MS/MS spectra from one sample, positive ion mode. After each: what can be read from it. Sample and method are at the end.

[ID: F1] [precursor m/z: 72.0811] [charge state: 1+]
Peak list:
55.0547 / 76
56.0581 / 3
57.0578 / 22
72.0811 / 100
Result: Composition C4H10N+; not identified further. Observed at 162 s.
Peaks:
- m/z 55.0547 C4H7+ loss of NH3
- m/z 72.0811 precursor

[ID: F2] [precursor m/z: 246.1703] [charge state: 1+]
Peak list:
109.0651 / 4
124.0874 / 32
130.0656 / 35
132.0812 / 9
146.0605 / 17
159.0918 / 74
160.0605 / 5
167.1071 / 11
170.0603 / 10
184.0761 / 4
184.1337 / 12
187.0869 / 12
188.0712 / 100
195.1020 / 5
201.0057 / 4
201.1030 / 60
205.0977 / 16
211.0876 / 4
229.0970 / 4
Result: Ion formula probably C12H24NO4+. Much of the strong signal is not assigned to this ion. Observed at 152 s.

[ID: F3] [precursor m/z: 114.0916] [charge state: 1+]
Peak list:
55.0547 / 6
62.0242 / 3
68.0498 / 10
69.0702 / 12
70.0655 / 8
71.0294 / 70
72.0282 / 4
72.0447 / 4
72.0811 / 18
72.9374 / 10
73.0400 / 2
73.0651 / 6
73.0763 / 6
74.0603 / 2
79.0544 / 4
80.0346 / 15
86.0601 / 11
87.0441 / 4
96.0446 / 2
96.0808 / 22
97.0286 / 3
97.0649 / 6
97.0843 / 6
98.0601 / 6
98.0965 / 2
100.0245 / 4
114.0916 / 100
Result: C6H12NO+; most likely C6H11NO as [M+H]+. No structure assigned. Observed at 164 s.

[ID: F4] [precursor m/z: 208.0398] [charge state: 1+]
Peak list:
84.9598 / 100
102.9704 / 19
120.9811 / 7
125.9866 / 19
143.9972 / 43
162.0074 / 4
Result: Probably not a sample metabolite as such: calcium adduct ion, CaC7H10N3O2+. Observed at 158 s.

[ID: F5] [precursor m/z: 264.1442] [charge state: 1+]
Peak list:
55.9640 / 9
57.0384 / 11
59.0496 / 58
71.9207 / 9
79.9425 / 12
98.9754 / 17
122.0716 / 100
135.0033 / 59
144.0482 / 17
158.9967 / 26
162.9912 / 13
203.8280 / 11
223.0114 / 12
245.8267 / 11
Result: Fragments with one fitting formula: 122.0716 C6H8N3+, 59.0496 C3H7O+. Observed at 150 s.

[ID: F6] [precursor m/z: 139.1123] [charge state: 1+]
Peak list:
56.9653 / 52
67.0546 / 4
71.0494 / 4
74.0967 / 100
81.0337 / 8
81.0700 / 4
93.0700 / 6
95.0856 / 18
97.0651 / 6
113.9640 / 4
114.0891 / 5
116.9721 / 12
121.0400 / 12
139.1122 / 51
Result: Ion formula probably C9H15O+. Much of the strong signal is not assigned to this ion. Observed at 153 s.

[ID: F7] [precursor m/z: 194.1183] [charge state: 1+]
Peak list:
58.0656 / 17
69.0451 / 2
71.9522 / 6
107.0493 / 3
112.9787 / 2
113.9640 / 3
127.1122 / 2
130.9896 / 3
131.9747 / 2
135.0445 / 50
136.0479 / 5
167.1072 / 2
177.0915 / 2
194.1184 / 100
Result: C11H16NO2+; most likely C11H16NO2 as [M]+. No structure assigned. Observed at 152 s.
Chance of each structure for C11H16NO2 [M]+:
- 48% (4-carboxyphenyl)methyl-trimethylazanium, C[N+](C)(C)Cc1ccc(C(=O)O)cc1
- 3% (3-carboxyphenyl)methyl-trimethylazanium, C[N+](C)(C)Cc1cccc(C(=O)O)c1
- 49% not listed
Peaks:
- m/z 58.0656 C3H8N+ loss of C8H8O2
- m/z 107.0493 C7H7O+ loss of C4H9NO
- m/z 127.1122 C8H15O+ loss of C3HNO
- m/z 135.0445 C8H7O2+ loss of C3H9N
- m/z 194.1184 precursor

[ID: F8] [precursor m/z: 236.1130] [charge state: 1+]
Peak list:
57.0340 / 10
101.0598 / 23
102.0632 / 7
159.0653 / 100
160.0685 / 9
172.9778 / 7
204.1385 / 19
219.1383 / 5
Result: [M+NH4]+ of C9H14O6, probably triacetin, CC(=O)OCC(COC(C)=O)OC(C)=O. Observed at 157 s.
Chance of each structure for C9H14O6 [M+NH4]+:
- 70% triacetin, CC(=O)OCC(COC(C)=O)OC(C)=O
- 10% 1,1-diacetyloxypropan-2-yl acetate, CC(=O)OC(C)C(OC(C)=O)OC(C)=O
- 5% (5-acetyloxy-1,4-dioxan-2-yl)methyl acetate, CC(=O)OCC1COC(OC(C)=O)CO1
- 15% not listed
Peaks:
- m/z 57.0340 C3H5O+ loss of C6H13NO5
- m/z 101.0598 C5H9O2+ loss of C4H9NO4
- m/z 159.0653 C7H11O4+ loss of C2H7NO2

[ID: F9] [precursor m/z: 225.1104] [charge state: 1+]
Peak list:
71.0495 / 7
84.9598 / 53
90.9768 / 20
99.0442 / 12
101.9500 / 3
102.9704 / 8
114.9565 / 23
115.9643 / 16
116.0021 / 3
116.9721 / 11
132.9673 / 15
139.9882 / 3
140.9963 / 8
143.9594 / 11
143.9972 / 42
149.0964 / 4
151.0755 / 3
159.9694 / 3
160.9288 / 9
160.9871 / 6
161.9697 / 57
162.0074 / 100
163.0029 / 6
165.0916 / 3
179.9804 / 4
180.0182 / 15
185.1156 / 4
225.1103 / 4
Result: Ion formula probably C10H18NaO4+. This ion alone may not settle the call. Much of the strong signal is not assigned to this ion. Observed at 157 s.

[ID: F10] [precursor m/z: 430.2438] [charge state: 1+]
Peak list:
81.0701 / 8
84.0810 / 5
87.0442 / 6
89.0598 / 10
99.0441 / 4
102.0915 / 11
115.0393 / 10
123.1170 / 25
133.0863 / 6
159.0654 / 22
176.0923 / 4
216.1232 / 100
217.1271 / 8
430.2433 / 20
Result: [M+H]+ of C21H35NO8, probably COC(=O)CCC(=O)OCCN1C(C)(C)CC(OC(=O)CCC(=O)OC)CC1(C)C. Class: Carboxylic acids and derivatives. Observed at 155 s.
Chance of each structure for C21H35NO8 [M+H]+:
- 77% COC(=O)CCC(=O)OCCN1C(C)(C)CC(OC(=O)CCC(=O)OC)CC1(C)C
- 23% not listed
Peaks:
- m/z 81.0701 C6H9+
- m/z 84.0810 C5H10N+ tetrahydropyridinium (piperidine type)
- m/z 87.0442 C4H7O2+
- m/z 89.0598 C4H9O2+
- m/z 99.0441 C5H7O2+
- m/z 102.0915 C5H12NO+
- m/z 115.0393 C5H7O3+
- m/z 123.1170 C9H15+
- m/z 133.0863 C6H13O3+
- m/z 159.0654 C7H11O4+
- m/z 176.0923 C7H14NO4+
- m/z 216.1232 C10H18NO4+
- m/z 430.2433 precursor

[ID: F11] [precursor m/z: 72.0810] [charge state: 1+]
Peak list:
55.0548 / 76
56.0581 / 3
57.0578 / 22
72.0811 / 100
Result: Ion formula probably C4H10N+. Observed at 149 s.
Peaks:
- m/z 55.0548 C4H7+ loss of NH3
- m/z 72.0811 precursor

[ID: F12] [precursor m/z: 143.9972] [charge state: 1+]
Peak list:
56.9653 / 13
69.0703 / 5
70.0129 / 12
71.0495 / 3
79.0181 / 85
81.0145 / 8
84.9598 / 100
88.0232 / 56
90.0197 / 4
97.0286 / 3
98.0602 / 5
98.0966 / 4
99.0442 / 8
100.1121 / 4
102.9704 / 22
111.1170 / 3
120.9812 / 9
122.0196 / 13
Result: Fragments with one fitting formula: 79.0181 C5H3O+. Observed at 154 s.

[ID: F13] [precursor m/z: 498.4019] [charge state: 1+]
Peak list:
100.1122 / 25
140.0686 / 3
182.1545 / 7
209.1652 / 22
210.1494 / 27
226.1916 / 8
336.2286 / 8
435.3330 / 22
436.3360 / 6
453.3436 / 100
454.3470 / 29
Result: Ion formula probably C25H56NO8+. This spectrum alone may not be enough to confirm it. Observed at 147 s.
Peaks:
- m/z 182.1545 C11H20NO+
- m/z 210.1494 C12H20NO2+
- m/z 435.3330 C23H47O7+ loss of C2H9NO
- m/z 453.3436 C23H49O8+ loss of C2H7N

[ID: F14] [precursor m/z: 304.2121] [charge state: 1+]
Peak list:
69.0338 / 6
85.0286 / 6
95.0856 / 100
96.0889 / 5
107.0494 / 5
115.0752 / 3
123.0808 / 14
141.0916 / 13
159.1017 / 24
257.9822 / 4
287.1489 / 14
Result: Ion formula probably C15H30NO5+. Observed at 152 s.
Peaks:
- m/z 69.0338 C4H5O+
- m/z 85.0286 C4H5O2+
- m/z 95.0856 C7H11+
- m/z 107.0494 C7H7O+ loss of C8H23NO4
- m/z 123.0808 C8H11O+ loss of C7H19NO4
- m/z 141.0916 C8H13O2+ loss of C7H17NO3
- m/z 159.1017 C8H15O3+ loss of C7H15NO2

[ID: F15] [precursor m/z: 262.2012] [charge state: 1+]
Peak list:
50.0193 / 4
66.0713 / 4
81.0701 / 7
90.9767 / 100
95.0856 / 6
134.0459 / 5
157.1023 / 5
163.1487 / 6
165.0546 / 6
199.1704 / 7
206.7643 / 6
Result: Not annotated. Observed at 163 s.

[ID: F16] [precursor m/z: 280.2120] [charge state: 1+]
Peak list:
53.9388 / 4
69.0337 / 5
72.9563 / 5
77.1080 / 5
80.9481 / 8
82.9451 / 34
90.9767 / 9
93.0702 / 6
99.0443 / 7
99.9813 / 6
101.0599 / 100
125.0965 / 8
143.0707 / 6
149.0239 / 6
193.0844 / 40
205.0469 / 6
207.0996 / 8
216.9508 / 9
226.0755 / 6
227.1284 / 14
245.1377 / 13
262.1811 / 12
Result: Ion formula probably C13H30NO5+. Observed at 153 s.

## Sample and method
Organism or sample type: Mus musculus
Acquired on: Q Exactive
Sample: material: blood plasma; time: 10 weeks
Title: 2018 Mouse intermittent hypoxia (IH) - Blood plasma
